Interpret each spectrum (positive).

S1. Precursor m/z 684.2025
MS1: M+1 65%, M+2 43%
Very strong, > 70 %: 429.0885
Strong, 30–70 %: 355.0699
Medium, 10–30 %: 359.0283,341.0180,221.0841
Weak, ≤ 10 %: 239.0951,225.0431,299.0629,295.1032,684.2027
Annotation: Reads as siloxane background ion. (p = 0.95). RT = 665 s Collision energy 23.

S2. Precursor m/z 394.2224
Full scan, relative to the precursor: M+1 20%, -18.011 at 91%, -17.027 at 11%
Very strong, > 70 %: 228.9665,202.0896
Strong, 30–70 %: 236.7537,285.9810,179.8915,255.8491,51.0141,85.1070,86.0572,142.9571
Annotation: Best ion formula, uncertain: C21H32NO6+. A better scan would help confirm this. Much of the strong signal is not assigned to this ion. RT = 668 s Collision energy 23.

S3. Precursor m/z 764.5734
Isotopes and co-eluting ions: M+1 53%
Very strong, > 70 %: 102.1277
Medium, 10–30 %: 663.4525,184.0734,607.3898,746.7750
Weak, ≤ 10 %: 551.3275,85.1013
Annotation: Not annotated. RT = 669 s Collision energy 23.

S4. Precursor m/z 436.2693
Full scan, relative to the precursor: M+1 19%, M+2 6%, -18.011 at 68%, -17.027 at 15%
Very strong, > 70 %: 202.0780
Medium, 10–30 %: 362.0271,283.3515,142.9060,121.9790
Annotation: Best ion formula, uncertain: C24H38NO6+. (p = 0.60). RT = 671 s Collision energy 23.
Annotated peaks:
- 202.0780 = C16H10+•

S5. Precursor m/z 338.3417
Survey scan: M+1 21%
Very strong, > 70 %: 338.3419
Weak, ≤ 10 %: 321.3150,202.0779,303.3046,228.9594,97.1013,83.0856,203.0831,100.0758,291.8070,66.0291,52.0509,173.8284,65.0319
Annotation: Tentatively the lipid FA 22:1 amide (C22H43NO, [M+H]+). A better scan would help confirm this. (p = 0.61). RT = 671 s Collision energy 23.
Annotated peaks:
- 83.0856 = C6H11+
- 97.1013 = C7H13+
- 100.0758 = C5H10NO+
- 303.3046 = C22H39+
- 321.3150 = C22H41O+
- 338.3419 = precursor

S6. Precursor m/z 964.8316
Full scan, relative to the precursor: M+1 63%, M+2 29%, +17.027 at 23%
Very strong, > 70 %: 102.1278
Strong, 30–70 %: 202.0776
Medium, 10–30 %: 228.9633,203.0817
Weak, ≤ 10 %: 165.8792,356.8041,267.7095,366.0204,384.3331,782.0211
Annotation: Best ion formula, uncertain: C62H110NO6+. A better scan would help confirm this. (p = 0.80). RT = 671 s Collision energy 23.
Annotated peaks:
- 202.0776 = C16H10+•

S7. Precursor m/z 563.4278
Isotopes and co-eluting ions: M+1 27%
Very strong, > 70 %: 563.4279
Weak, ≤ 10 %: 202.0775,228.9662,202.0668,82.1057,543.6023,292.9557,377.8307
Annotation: Ion formula C32H60NaO6+; adduct and structure open. Another ion of the same compound would help confirm this. RT = 672 s Collision energy 23.

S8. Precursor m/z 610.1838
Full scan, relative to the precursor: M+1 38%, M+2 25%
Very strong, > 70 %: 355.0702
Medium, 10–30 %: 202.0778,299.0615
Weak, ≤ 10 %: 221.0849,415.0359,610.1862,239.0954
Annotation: Reads as siloxane background ion. (p = 0.95). RT = 672 s Collision energy 23.

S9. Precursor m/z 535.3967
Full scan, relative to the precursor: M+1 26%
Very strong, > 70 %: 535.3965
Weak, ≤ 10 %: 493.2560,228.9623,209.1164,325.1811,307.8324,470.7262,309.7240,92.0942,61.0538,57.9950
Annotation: Best ion formula, uncertain: C30H56NaO6+. Another ion of the same compound would help confirm this. RT = 672 s Collision energy 23.

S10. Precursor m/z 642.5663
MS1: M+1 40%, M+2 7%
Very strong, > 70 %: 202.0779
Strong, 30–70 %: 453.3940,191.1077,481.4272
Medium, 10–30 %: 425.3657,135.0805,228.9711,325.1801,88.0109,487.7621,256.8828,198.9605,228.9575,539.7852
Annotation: Ion formula C38H76NO6+; adduct and structure open. A better scan would help confirm this. RT = 672 s Collision energy 23.

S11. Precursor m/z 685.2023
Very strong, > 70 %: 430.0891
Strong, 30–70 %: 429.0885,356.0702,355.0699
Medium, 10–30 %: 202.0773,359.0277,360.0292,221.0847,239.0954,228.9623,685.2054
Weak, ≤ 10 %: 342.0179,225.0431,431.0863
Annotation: Reads as siloxane background ion. (p = 0.95) The spectrum may be mixed. RT = 673 s Collision energy 23.

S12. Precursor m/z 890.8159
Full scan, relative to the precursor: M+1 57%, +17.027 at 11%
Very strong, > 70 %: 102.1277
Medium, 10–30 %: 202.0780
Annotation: Best ion formula, uncertain: C56H108NO6+. (p = 0.74). RT = 673 s Collision energy 23.

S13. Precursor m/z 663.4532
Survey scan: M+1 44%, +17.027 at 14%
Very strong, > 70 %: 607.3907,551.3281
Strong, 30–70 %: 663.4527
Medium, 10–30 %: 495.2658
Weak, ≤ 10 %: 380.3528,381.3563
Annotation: [M+H]+ of C42H63O4P, probably Tris(2,4-di-tert-butylphenyl)phosphate, CC(C)(C)c1ccc(OP(=O)(Oc2ccc(C(C)(C)C)cc2C(C)(C)C)Oc2ccc(C(C)(C)C)cc2C(C)(C)C)c(C(C)(C)C)c1. Likely class: Organic phosphoric acids and derivatives. (p = 0.78). RT = 674 s Collision energy 23.
Annotated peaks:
- 495.2658 = C30H40O4P+
- 551.3281 = C34H48O4P+
- 607.3907 = C38H56O4P+
- 663.4527 = precursor
Chance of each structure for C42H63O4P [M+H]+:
- 78% Tris(2,4-di-tert-butylphenyl)phosphate, CC(C)(C)c1ccc(OP(=O)(Oc2ccc(C(C)(C)C)cc2C(C)(C)C)Oc2ccc(C(C)(C)C)cc2C(C)(C)C)c(C(C)(C)C)c1
- 22% other

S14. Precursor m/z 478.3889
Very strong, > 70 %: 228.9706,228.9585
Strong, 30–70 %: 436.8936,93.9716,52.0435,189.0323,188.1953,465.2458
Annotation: Best ion formula, uncertain: C29H52NO4+. Much of the strong signal is not assigned to this ion. The spectrum may be mixed. RT = 674 s Collision energy 23.

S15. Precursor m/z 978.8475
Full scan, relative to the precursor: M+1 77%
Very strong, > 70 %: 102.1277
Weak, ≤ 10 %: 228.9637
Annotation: Best ion formula, uncertain: C63H112NO6+. (p = 0.85). RT = 676 s Collision energy 23.
Annotated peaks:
- 102.1277 = C6H16N+

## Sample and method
Organism: Homo sapiens
Instrument: Thermo Orbitrap Exploris 240
Run details: material: cultured fibroblast cells; strain: HFF-hTERT fibroblasts; time: 72 hours post infection; treatment: mock infection; chromatography: Reversed phase; Phenomenex Kinetex C18 (100 x 2.1mm,2.6um)
Study: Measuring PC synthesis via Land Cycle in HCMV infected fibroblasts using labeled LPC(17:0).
